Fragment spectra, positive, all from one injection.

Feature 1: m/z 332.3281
57.0702:6 (C4H9+)
58.0649:9 (C3H8N+)
81.0699:4 (C6H9+)
91.0532:12
119.0857:100 (C9H11+)
120.0891:8
121.0904:6
150.0600:5
212.2376:14 (C14H30N+ loss of C9H12)
Interpretation: Tentative composition C23H42N+. A better scan would help confirm this. Estimated probability 0.83. RT 1428 s.

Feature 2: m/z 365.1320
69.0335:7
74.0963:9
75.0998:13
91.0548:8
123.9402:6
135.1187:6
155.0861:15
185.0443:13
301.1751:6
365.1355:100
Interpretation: Low-mass fragments fit 155.0861 C12H11+, 91.0548 C7H7+, 74.0963 C4H12N+. Possible markers: 91.0548 (benzyl or tropylium). Formula: undetermined. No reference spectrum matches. RT 1433 s.

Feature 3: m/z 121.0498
52.0180:6 (C3H2N+ loss of C2H3N3)
55.0528:3
67.0287:16 (C3H3N2+ loss of C2H2N2)
67.0553:4
91.0548:5
94.0398:37 (C4H4N3+ loss of HCN)
95.0381:7
104.0239:4
105.0204:2 (C4HN4+ loss of CH4)
121.0512:100 (precursor)
Interpretation: [M+H]+ of C5H4N4, probably Purine, c1ncc2nc[nH]c2n1. Estimated probability 0.81. RT 1433 s.
Chance of each structure for C5H4N4 [M+H]+: Purine, c1ncc2nc[nH]c2n1 81%; not listed 19%

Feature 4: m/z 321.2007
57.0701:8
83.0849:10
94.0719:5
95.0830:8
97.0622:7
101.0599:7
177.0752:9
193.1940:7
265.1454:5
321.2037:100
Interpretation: Low-mass fragments fit 101.0599 C5H9O2+, 83.0849 C6H11+, 57.0701 C4H9+. Formula: undetermined. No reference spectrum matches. RT 1441 s.

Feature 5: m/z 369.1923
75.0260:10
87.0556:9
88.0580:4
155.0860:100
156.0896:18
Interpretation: Low-mass fragments fit 155.0860 C12H11+, 87.0556 C3H7N2O+. Tentative formulas, best first: C17H29N4O3S+ (77% of fragment height). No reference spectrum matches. RT 1451 s.

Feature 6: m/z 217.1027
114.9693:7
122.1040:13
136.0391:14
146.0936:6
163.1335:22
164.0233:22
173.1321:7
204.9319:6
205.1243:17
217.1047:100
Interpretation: Formula: undetermined. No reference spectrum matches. RT 1451 s.

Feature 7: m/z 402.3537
283.2635:100 (C18H35O2+ loss of C5H13NO2)
284.2674:22
402.3571:10 (precursor)
Interpretation: Likely 2-hexadecanoyloxyethyl-bis(2-hydroxyethyl)-methylazanium, CCCCCCCCCCCCCCCC(=O)OCC[N+](C)(CCO)CCO or a close isomer (C23H48NO4, [M]+). Estimated probability 0.70. RT 1459 s.
Chance of each structure: 2-hexadecanoyloxyethyl-bis(2-hydroxyethyl)-methylazanium, CCCCCCCCCCCCCCCC(=O)OCC[N+](C)(CCO)CCO as [M]+ 70%; 2-[2-[2-(methylamino)ethoxy]ethoxy]ethyl hexadecanoate, CCCCCCCCCCCCCCCC(=O)OCCOCCOCCNC as [M+H]+ 3%; not listed 27%

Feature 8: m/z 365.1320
87.0557:6
91.0547:8 (C7H7+)
151.0748:7 (C9H11O2+)
155.0854:100 (C12H11+)
208.0593:8
225.0083:5
231.0568:15
243.0998:11 (C13H16NaO3+ loss of C7H6O2)
262.2121:7
365.1368:63 (precursor)
Interpretation: Tentative composition C20H22NaO5+. A better scan would help confirm this. Estimated probability 0.77. RT 1464 s.

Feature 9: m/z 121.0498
52.0175:3 (C3H2N+ loss of C2H3N3)
55.0533:1
67.0284:12 (C3H3N2+ loss of C2H2N2)
77.0378:2
94.0405:23 (C4H4N3+ loss of HCN)
95.0469:1
104.0247:1
106.0659:2
107.0742:2
121.0512:100 (precursor)
Interpretation: [M+H]+ of C5H4N4; best candidate, uncertain: Purine, c1ncc2nc[nH]c2n1. A better scan would help confirm this. Estimated probability 0.52. RT 1464 s.
Chance of each structure for C5H4N4 [M+H]+: Purine, c1ncc2nc[nH]c2n1 52%; 2,4,7,8-tetrazabicyclo[4.2.1]nona-1(8),2,4,6(9)-tetraene, C1=NC=Nc2cc1[nH]n2 10%; 2-(1H-azirin-2-yl)-1,3,5-triazine, C1=C(c2ncncn2)N1 3%; not listed 35%

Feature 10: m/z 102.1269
58.0647:100 (C3H8N+ loss of C3H8)
60.0808:10 (C3H10N+ loss of C3H6)
65.0365:5
72.0808:15 (C4H10N+ loss of C2H6)
74.0965:40 (C4H12N+ loss of C2H4)
77.0378:9
102.1273:38 (precursor)
Interpretation: [M+H]+ of C6H15N; best candidate, uncertain: Triethylamine, CCN(CC)CC. Likely class: Organonitrogen compounds. Estimated probability 0.63. RT 1469 s.
Chance of each structure for C6H15N [M+H]+: Triethylamine, CCN(CC)CC 63%; not listed 37%

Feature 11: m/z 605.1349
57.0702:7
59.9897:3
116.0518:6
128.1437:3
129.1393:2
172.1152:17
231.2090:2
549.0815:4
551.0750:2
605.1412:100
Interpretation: Low-mass fragments fit 129.1393 C7H17N2+, 128.1437 C8H18N+, 57.0702 C4H9+. Formula: undetermined. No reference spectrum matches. RT 1477 s.

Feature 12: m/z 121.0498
52.0175:3 (C3H2N+ loss of C2H3N3)
67.0291:15 (C3H3N2+ loss of C2H2N2)
80.0490:2
94.0405:33 (C4H4N3+ loss of HCN)
95.0429:6
107.0709:2
121.0514:100 (precursor)
Interpretation: [M+H]+ of C5H4N4; best candidate, uncertain: Purine, c1ncc2nc[nH]c2n1. Estimated probability 0.69. RT 1490 s.
Chance of each structure for C5H4N4 [M+H]+: Purine, c1ncc2nc[nH]c2n1 69%; 2,4,7,8-tetrazabicyclo[4.2.1]nona-1(8),2,4,6(9)-tetraene, C1=NC=Nc2cc1[nH]n2 3%; not listed 28%

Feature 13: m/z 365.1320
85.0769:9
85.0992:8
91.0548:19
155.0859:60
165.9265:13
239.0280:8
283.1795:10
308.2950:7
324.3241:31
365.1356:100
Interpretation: Low-mass fragments fit 155.0859 C12H11+, 91.0548 C7H7+, 85.0769 C4H9N2+. Possible markers: 91.0548 (benzyl or tropylium). Formula: undetermined. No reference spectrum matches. RT 1494 s.

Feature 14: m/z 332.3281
58.0647:42 (C3H8N+)
65.0385:7 (C5H5+)
91.0544:100 (C7H7+)
92.0570:11
119.0860:61 (C9H11+)
120.0884:5
212.2358:14
240.2685:75 (C16H34N+ loss of C7H8)
241.2713:12
332.3321:97 (precursor)
Interpretation: Tentative composition C23H42N+. Estimated probability 0.79. RT 1499 s.
Chance of each structure for C23H42N [M]+: dodecyl-[(4-ethylphenyl)methyl]-dimethylazanium, CCCCCCCCCCCC[N+](C)(C)Cc1ccc(CC)cc1 27%; Benzyl-dimethyl-tetradecylammonium, CCCCCCCCCCCCCC[N+](C)(C)Cc1ccccc1 8%; dodecyl-dimethyl-(1-phenylpropan-2-yl)azanium, CCCCCCCCCCCC[N+](C)(C)C(C)Cc1ccccc1 6%; not listed 59%

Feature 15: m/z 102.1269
51.0220:4
57.0442:16
57.0687:6
58.0650:100 (C3H8N+ loss of C3H8)
60.0800:23 (C3H10N+ loss of C3H6)
70.0649:7
72.0805:37 (C4H10N+ loss of C2H6)
74.0966:79 (C4H12N+ loss of C2H4)
77.0379:11
102.1279:88 (precursor)
Interpretation: [M+H]+ of C6H15N; best candidate, uncertain: Triethylamine, CCN(CC)CC. Likely class: Organonitrogen compounds. Estimated probability 0.62. RT 1502 s.
Chance of each structure for C6H15N [M+H]+: Triethylamine, CCN(CC)CC 62%; not listed 38%

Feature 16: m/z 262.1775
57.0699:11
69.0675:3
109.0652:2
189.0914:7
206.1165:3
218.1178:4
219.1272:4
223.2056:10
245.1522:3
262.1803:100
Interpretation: Tentative composition C16H24NO2+. RT 1502 s.

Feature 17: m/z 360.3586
119.0859:100 (C9H11+)
120.0891:10
240.2686:11 (C16H34N+ loss of C9H12)
360.3612:10 (precursor)
Interpretation: Tentatively (4-ethylphenyl)methyl-dimethyl-tetradecylazanium, CCCCCCCCCCCCCC[N+](C)(C)Cc1ccc(CC)cc1 or a related isomer (C25H46N, [M]+). Likely class: Benzene and substituted derivatives. Estimated probability 0.60. RT 1505 s.
Chance of each structure for C25H46N [M]+: (4-ethylphenyl)methyl-dimethyl-tetradecylazanium, CCCCCCCCCCCCCC[N+](C)(C)Cc1ccc(CC)cc1 60%; not listed 40%

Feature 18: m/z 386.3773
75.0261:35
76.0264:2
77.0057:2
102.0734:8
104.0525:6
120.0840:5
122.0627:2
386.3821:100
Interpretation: Tentative formulas, best first: C24H52NS+ (43% of fragment height). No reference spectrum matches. RT 1514 s.

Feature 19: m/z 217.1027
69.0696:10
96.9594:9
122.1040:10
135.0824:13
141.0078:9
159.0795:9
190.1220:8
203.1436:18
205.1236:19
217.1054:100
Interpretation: Formula: undetermined. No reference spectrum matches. RT 1515 s.

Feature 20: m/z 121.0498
52.0172:2
55.0548:2
67.0284:10 (C3H3N2+ loss of C2H2N2)
79.0564:2
80.0488:2
82.0627:2
94.0406:27 (C4H4N3+ loss of HCN)
95.0593:2
107.0721:4
121.0509:100 (precursor)
Interpretation: [M+H]+ of C5H4N4; best candidate, uncertain: Purine, c1ncc2nc[nH]c2n1. A better scan would help confirm this. Estimated probability 0.52. RT 1515 s.
Chance of each structure for C5H4N4 [M+H]+: Purine, c1ncc2nc[nH]c2n1 52%; 2,4,7,8-tetrazabicyclo[4.2.1]nona-1(8),2,4,6(9)-tetraene, C1=NC=Nc2cc1[nH]n2 10%; 2-(1H-azirin-2-yl)-1,3,5-triazine, C1=C(c2ncncn2)N1 3%; not listed 35%

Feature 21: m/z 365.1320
57.0693:11 (C4H9+)
107.0850:14 (C8H11+)
155.0852:100 (C12H11+)
308.2368:11
311.1279:47 (C19H19O4+ loss of CH3NaO)
312.1370:19 (C19H20O4+•)
319.1893:13
324.3271:95
352.9588:12
365.1373:98 (precursor)
Interpretation: Tentative composition C20H22NaO5+. A better scan would help confirm this. Estimated probability 0.74. RT 1520 s.

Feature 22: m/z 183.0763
80.9726:13
98.9844:100 (H4O4P+ loss of C6H12)
103.9566:7
127.0155:15 (C2H8O4P+ loss of C4H8)
131.9610:9
155.0464:6 (C4H12O4P+ loss of C2H4)
Interpretation: Tentatively Triethyl phosphate, CCOP(=O)(OCC)OCC or a related isomer (C6H15O4P, [M+H]+). Likely class: Organic phosphoric acids and derivatives. Estimated probability 0.62. RT 1520 s.
Chance of each structure for C6H15O4P [M+H]+: Triethyl phosphate, CCOP(=O)(OCC)OCC 38%; not listed 62%

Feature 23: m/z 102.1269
58.0646:100 (C3H8N+ loss of C3H8)
60.0807:8 (C3H10N+ loss of C3H6)
61.0391:8
72.0806:6 (C4H10N+ loss of C2H6)
74.0967:60 (C4H12N+ loss of C2H4)
77.0383:14
102.1286:84 (precursor)
Interpretation: [M+H]+ of C6H15N; best candidate, uncertain: Triethylamine, CCN(CC)CC. Likely class: Organonitrogen compounds. Estimated probability 0.63. RT 1525 s.
Chance of each structure for C6H15N [M+H]+: Triethylamine, CCN(CC)CC 63%; not listed 37%

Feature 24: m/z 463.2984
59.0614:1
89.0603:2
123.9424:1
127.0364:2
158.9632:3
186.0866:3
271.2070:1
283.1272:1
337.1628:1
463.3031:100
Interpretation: Low-mass fragments fit 89.0603 C4H9O2+. Possible markers: 89.0603 (polyethylene glycol unit). Formula: undetermined. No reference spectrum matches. RT 1531 s.

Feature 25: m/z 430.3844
311.2953:100 (C20H39O2+ loss of C5H13NO2)
312.2979:23
391.1780:6
430.3889:13 (precursor)
Interpretation: Tentatively bis(2-hydroxyethyl)-methyl-(2-octadecanoyloxyethyl)azanium, CCCCCCCCCCCCCCCCCC(=O)OCC[N+](C)(CCO)CCO or a related isomer (C25H52NO4, [M]+). Estimated probability 0.62. RT 1533 s.
Chance of each structure: bis(2-hydroxyethyl)-methyl-(2-octadecanoyloxyethyl)azanium, CCCCCCCCCCCCCCCCCC(=O)OCC[N+](C)(CCO)CCO as [M]+ 62%; 2-(2-prop-2-enoxyethoxy)ethyl octadecanoate, C=CCOCCOCCOC(=O)CCCCCCCCCCCCCCCCC as [M+NH4]+ 4%; 2-[2-[2-(methylamino)ethoxy]ethoxy]ethyl octadecanoate, CCCCCCCCCCCCCCCCCC(=O)OCCOCCOCCNC as [M+H]+ 3%; not listed 31%

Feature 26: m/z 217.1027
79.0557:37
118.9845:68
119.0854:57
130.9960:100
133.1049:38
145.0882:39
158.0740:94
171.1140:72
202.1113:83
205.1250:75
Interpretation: Low-mass fragments fit 119.0854 C9H11+. Formula: undetermined. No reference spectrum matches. RT 1538 s.

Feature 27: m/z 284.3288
57.0687:3
59.0483:2
60.0807:12 (C3H10N+)
69.0697:1 (C5H9+)
71.0854:2 (C5H11+)
107.9686:1
121.0999:1
157.0765:2
249.1458:1
284.3322:100 (precursor)
Interpretation: Ion formula C19H42N+; adduct and structure open. Likely class: Organonitrogen compounds. A better scan would help confirm this. Estimated probability 0.97. RT 1538 s.

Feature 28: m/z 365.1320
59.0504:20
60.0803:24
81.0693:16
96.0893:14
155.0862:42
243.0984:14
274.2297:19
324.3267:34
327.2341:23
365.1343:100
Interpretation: Low-mass fragments fit 155.0862 C12H11+, 81.0693 C6H9+, 60.0803 C3H10N+. Formula: undetermined. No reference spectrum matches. RT 1550 s.

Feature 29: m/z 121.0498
67.0287:25 (C3H3N2+ loss of C2H2N2)
67.0535:3
77.0378:3
94.0398:51 (C4H4N3+ loss of HCN)
95.0404:3
95.0616:5
95.0828:3
107.0712:8
110.0819:4
121.0509:100 (precursor)
Interpretation: [M+H]+ of C5H4N4; best candidate, uncertain: Purine, c1ncc2nc[nH]c2n1. Estimated probability 0.67. RT 1553 s.
Chance of each structure for C5H4N4 [M+H]+: Purine, c1ncc2nc[nH]c2n1 67%; 2,4,7,8-tetrazabicyclo[4.2.1]nona-1(8),2,4,6(9)-tetraene, C1=NC=Nc2cc1[nH]n2 3%; not listed 30%

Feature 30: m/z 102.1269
58.0646:100 (C3H8N+ loss of C3H8)
59.0700:12
60.0806:13 (C3H10N+ loss of C3H6)
72.0809:16 (C4H10N+ loss of C2H6)
74.0962:32 (C4H12N+ loss of C2H4)
77.0379:10
102.1275:56 (precursor)
Interpretation: [M+H]+ of C6H15N; best candidate, uncertain: Triethylamine, CCN(CC)CC. Likely class: Organonitrogen compounds. Estimated probability 0.63. RT 1561 s.
Chance of each structure for C6H15N [M+H]+: Triethylamine, CCN(CC)CC 63%; not listed 37%

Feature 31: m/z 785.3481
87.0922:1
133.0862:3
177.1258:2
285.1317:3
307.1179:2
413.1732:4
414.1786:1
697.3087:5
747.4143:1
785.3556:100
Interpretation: Low-mass fragments fit 133.0862 C6H13O3+, 87.0922 C4H11N2+. Possible markers: 133.0862 (polyethylene glycol unit). Formula: undetermined. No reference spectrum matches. RT 1564 s.

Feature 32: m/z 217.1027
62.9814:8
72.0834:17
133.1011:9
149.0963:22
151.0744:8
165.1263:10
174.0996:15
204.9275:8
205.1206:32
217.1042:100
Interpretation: Tentative composition C8H18NaO5+. The call may need more than this one scan. RT 1569 s.

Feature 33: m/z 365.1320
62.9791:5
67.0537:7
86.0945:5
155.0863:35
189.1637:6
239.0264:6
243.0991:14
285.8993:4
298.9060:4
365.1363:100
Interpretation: Low-mass fragments fit 155.0863 C12H11+, 67.0537 C5H7+. Tentative formulas, best first: C17H21N2O7+ (45% of fragment height). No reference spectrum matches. RT 1573 s.

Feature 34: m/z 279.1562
57.0692:16 (C4H9+)
149.0241:100 (C8H5O3+ loss of C8H18O)
150.0265:17
Interpretation: Tentatively Dibutyl phthalate, CCCCOC(=O)c1ccccc1C(=O)OCCCC or a related isomer (C16H22O4, [M+H]+). Likely class: Benzene and substituted derivatives. Estimated probability 0.66. RT 1584 s.
Chance of each structure for C16H22O4 [M+H]+: Dibutyl phthalate, CCCCOC(=O)c1ccccc1C(=O)OCCCC 66%; Diisobutyl phthalate, CC(C)COC(=O)c1ccccc1C(=O)OCC(C)C 8%; not listed 26%

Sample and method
Organism or sample type: Streptomyces sp.
Material: culture broth
Strain: CBMAI 2043
Dataset: Endophytic Streptomyces sp. CBMAI 2043
Keywords: Streptomyces, endophytic, Citrus
MassIVE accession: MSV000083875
